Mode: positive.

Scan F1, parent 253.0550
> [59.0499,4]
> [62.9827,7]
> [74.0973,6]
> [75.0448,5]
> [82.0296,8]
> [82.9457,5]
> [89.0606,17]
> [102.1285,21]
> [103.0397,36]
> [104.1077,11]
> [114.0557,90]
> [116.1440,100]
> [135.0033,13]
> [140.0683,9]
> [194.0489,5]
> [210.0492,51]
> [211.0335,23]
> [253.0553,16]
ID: Best ion formula, uncertain: C7H10N4NaO5+. Another ion of the same compound would help confirm this. tR 1.7 min.
Fragment ions: 59.0499: C3H7O+ (C4H3N4NaO4 lost) | 75.0448: C3H7O2+ (C4H3N4NaO3 lost) | 82.0296: C4H4NO+ (C3H6N3NaO4 lost) | 89.0606: C4H9O2+ (C3HN4NaO3 lost) | 103.0397: C4H7O3+ (C3H3N4NaO2 lost) | 114.0557: C5H8NO2+ (C2H2N3NaO3 lost) | 210.0492: C6H9N3NaO4+ (HNCO lost) | 211.0335: C6H8N2NaO5+ (CH2N2 lost) | 253.0553: C7H10N4NaO5+ precursor

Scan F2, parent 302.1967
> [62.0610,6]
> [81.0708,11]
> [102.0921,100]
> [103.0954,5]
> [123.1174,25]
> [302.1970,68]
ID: Tentatively CC1(C)CC(OC(=O)CCC(=O)O)CC(C)(C)N1CCO (C15H27NO5, [M+H]+). tR 1.6 min.
Fragment ions: 62.0610: C2H8NO+ | 81.0708: C6H9+ | 102.0921: C5H12NO+ | 123.1174: C9H15+ (C6H13NO5 lost) | 302.1970: C15H28NO5+ precursor
Chance of each structure for C15H27NO5 [M+H]+: CC1(C)CC(OC(=O)CCC(=O)O)CC(C)(C)N1CCO 0.64 | CC1(C)CC(O)CC(C)(C)N1CCOC(=O)CCC(=O)O 0.05 | CCON1C(C)(C)CC(OC(=O)CCC(=O)O)CC1(C)C 0.04 | CC(O)N1C(C)(C)CC(OC(=O)CCC(=O)O)CC1(C)C 0.03 | none of these 0.24

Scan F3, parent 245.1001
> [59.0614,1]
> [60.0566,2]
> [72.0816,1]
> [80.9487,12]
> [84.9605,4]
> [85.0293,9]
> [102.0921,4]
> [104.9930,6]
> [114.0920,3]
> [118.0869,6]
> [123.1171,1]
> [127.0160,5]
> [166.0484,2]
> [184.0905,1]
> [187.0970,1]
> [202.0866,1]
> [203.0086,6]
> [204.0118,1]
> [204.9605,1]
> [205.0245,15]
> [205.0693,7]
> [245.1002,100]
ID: Fragments with one fitting formula: 72.0816 C4H10N+, 59.0614 C2H7N2+. No formula scored well. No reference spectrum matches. tR 1.7 min.

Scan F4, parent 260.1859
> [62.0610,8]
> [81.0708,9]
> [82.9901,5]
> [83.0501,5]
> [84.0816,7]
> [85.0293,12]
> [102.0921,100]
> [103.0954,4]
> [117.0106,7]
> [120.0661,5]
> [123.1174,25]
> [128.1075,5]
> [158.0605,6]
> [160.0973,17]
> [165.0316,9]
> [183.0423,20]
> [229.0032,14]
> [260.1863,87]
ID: Best ion formula, uncertain: C13H26NO4+. tR 1.6 min.
Fragment ions: 62.0610: C2H8NO+ (C11H18O3 lost) | 81.0708: C6H9+ (C7H17NO4 lost) | 83.0501: C5H7O+ (C8H19NO3 lost) | 84.0816: C5H10N+ (C8H16O4 lost) | 85.0293: C4H5O2+ (C9H21NO2 lost) | 102.0921: C5H12NO+ (C8H14O3 lost) | 120.0661: C4H10NO3+ (C9H16O lost) | 123.1174: C9H15+ (C4H11NO4 lost) | 128.1075: C7H14NO+ (C6H12O3 lost) | 160.0973: C7H14NO3+ (C6H12O lost) | 260.1863: C13H26NO4+ precursor

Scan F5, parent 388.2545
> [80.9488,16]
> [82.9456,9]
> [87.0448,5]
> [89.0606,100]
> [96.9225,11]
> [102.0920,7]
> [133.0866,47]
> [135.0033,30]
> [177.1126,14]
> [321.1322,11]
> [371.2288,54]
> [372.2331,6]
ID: [M+NH4]+ of C16H34O9, probably Octaethylene glycol, OCCOCCOCCOCCOCCOCCOCCOCCO. tR 1.7 min.
Fragment ions: 87.0448: C4H7O2+ | 89.0606: C4H9O2+ | 133.0866: C6H13O3+ | 177.1126: C8H17O4+ | 371.2288: C16H35O9+ (NH3 lost)
Chance of each structure for C16H34O9 [M+NH4]+: Octaethylene glycol, OCCOCCOCCOCCOCCOCCOCCOCCO 0.87 | none of these 0.13

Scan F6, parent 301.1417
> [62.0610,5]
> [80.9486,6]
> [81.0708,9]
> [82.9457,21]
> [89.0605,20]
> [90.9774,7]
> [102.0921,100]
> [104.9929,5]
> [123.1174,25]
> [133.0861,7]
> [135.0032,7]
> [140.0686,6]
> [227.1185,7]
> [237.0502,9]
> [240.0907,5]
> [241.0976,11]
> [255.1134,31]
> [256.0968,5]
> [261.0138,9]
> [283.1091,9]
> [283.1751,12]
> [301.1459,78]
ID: Fragments with one fitting formula: 123.1174 C9H15+, 89.0605 C4H9O2+, 81.0708 C6H9+. No formula scored well. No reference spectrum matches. tR 1.7 min.

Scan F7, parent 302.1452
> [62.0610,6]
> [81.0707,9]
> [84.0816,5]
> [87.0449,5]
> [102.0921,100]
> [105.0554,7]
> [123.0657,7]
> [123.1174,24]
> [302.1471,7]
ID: The ion is C10H24NO9+. A better scan would help confirm this. tR 1.6 min.
Fragment ions: 81.0707: C6H9+ | 87.0449: C4H7O2+ | 105.0554: C4H9O3+ (C6H15NO6 lost) | 123.0657: C4H11O4+ (C6H13NO5 lost) | 123.1174: C9H15+ (CH9NO9 lost) | 302.1471: C10H24NO9+ precursor

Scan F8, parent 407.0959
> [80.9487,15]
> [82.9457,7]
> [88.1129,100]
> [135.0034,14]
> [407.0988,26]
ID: Best ion formula, uncertain: C14H24KO11+. Another ion of the same compound would help confirm this. Much of the strong signal is not assigned to this ion. tR 1.7 min.

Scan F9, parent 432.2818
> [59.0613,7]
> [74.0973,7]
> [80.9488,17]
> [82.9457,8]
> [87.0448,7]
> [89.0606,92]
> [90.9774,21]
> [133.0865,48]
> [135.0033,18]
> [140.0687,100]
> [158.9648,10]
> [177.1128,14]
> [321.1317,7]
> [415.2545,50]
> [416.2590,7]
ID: The ion is C18H42NO10+. A better scan would help confirm this. tR 1.7 min.
Fragment ions: 87.0448: C4H7O2+ | 89.0606: C4H9O2+ | 133.0865: C6H13O3+ | 177.1128: C8H17O4+ | 415.2545: C18H39O10+ (NH3 lost)

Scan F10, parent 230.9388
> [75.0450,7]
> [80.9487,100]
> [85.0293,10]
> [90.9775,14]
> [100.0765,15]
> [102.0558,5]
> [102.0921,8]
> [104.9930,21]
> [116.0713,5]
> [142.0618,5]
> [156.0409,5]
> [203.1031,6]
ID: No formula scored well. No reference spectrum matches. tR 1.7 min.

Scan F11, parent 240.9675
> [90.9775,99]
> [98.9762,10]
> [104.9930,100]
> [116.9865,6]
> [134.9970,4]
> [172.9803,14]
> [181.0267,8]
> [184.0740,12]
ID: Likely salt cluster ion: C4H5O6Na4+. tR 1.7 min.

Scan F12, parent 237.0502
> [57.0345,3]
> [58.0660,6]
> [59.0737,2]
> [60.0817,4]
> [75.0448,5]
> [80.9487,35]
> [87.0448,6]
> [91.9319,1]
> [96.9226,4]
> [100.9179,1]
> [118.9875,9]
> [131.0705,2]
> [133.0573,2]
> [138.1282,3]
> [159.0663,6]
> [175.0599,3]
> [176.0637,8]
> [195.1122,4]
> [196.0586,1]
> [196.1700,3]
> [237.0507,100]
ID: The ion is C6H15NaO6P+. Another ion of the same compound would help confirm this. tR 1.7 min.

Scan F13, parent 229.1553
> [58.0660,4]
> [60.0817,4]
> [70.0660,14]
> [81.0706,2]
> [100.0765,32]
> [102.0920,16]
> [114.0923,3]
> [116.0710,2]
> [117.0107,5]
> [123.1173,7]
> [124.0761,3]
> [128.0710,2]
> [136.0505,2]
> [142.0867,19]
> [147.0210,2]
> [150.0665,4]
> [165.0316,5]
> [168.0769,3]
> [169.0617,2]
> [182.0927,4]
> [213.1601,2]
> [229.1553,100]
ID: Best ion formula, uncertain: C11H21N2O3+. tR 1.6 min.
Fragment ions: 58.0660: C3H8N+ (C8H13NO3 lost) | 60.0817: C3H10N+ (C8H11NO3 lost) | 70.0660: C4H8N+ (C7H13NO3 lost) | 81.0706: C6H9+ (C5H12N2O3 lost) | 100.0765: C5H10NO+ (C6H11NO2 lost) | 102.0920: C5H12NO+ (C6H9NO2 lost) | 114.0923: C6H12NO+ (C5H9NO2 lost) | 116.0710: C5H10NO2+ (C6H11NO lost) | 123.1173: C9H15+ (C2H6N2O3 lost) | 124.0761: C7H10NO+ (C4H11NO2 lost) | 128.0710: C6H10NO2+ (C5H11NO lost) | 142.0867: C7H12NO2+ (C4H9NO lost) | 229.1553: C11H21N2O3+ precursor

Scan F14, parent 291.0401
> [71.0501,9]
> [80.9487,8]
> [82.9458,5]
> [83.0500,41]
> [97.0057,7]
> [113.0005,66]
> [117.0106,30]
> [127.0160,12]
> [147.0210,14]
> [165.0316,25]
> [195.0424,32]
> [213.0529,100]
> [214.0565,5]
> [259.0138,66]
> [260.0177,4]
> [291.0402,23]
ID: Precursor loses CH4O to 259.0138. Formula candidates: C7H17O8P2+ 0.69. If right, neutral C7H16O8P2, [M+H]+. If C7H17O8P2+: main product ions: 259.0138 C6H13O7P2+, 195.0424 C6H12O5P+, 165.0316 C5H10O4P+, 147.0210 C5H8O3P+, 127.0160 C2H8O4P+, 113.0005 CH6O4P+, 97.0057 CH6O3P+, 83.0500 C5H7O+, 71.0501 C4H7O+. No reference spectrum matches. tR 1.7 min.

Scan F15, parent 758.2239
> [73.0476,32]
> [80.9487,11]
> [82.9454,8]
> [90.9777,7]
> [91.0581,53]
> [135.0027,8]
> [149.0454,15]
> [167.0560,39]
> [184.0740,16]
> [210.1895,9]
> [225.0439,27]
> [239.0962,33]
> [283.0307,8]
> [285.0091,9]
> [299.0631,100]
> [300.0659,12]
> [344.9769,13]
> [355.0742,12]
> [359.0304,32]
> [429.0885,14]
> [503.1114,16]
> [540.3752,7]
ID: Reads as siloxane background ion. tR 1.7 min.

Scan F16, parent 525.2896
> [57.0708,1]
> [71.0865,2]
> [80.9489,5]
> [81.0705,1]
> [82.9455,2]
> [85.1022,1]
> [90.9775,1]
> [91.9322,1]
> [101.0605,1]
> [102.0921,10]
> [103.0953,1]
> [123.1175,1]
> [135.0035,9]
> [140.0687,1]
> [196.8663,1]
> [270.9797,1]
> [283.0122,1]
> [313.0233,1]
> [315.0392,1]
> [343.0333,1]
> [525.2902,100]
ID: The ion is C22H46NaO12+. Another ion of the same compound would help confirm this. tR 1.7 min.

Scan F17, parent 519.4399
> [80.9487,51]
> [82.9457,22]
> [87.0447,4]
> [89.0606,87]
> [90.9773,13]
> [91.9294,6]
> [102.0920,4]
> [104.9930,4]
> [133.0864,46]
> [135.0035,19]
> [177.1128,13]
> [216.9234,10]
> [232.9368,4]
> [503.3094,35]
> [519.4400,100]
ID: Best ion formula, uncertain: C31H60NaO4+. Another ion of the same compound would help confirm this. tR 1.7 min.

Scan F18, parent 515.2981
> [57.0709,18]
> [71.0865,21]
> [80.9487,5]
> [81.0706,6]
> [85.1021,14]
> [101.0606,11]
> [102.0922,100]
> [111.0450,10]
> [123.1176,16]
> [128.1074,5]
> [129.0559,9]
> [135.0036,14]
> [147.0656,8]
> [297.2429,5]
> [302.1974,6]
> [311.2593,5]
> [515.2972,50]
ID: Fragments with one fitting formula: 123.1176 C9H15+, 85.1021 C6H13+, 81.0706 C6H9+, 71.0865 C5H11+, 57.0709 C4H9+. Formula candidates: C25H43N2O9+ 0.11. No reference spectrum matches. tR 1.7 min.

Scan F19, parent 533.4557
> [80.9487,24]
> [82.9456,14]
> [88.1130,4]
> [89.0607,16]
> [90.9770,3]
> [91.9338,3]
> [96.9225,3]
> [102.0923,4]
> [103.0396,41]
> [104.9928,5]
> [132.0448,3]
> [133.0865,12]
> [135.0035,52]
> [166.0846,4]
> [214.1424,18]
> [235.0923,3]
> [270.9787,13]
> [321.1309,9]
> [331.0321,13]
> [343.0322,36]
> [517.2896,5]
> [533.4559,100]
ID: The ion is C32H62NaO4+. Another ion of the same compound would help confirm this. tR 1.7 min.

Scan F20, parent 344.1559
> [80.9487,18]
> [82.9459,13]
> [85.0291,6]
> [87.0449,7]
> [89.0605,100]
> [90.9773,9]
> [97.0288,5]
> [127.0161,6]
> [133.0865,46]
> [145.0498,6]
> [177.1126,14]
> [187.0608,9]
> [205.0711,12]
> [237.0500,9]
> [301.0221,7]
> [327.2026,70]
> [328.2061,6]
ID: Ion C12H26NO10+, likely [M+NH4]+ of C12H22O10; structure open. A better scan would help confirm this. tR 1.6 min.
Fragment ions: 85.0291: C4H5O2+ | 87.0449: C4H7O2+ | 89.0605: C4H9O2+ | 97.0288: C5H5O2+ | 133.0865: C6H13O3+ | 145.0498: C6H9O4+ (C6H17NO6 lost) | 177.1126: C8H17O4+ (C4H9NO6 lost) | 187.0608: C8H11O5+ (C4H15NO5 lost)

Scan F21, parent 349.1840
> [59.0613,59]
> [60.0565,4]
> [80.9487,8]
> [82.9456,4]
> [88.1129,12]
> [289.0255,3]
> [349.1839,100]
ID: Best ion formula, uncertain: C14H30NaO8+. Another ion of the same compound would help confirm this. tR 1.7 min.

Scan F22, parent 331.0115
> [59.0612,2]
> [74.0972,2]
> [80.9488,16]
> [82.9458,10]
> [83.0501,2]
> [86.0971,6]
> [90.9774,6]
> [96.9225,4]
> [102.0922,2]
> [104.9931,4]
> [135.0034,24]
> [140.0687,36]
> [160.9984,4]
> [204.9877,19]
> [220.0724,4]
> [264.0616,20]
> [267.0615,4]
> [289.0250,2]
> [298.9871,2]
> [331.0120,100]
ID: Fragments with one fitting formula: 86.0971 C5H12N+, 74.0972 C4H12N+, 59.0612 C2H7N2+. No formula scored well. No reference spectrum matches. tR 1.7 min.

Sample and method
Source: Homo sapiens
Instrument: Q-Exactive
Preparation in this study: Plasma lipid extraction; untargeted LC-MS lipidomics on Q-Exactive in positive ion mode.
Method: positive mode LC-MS, Q-Exactive
Material: plasma
Clinical group: normal control
Dataset: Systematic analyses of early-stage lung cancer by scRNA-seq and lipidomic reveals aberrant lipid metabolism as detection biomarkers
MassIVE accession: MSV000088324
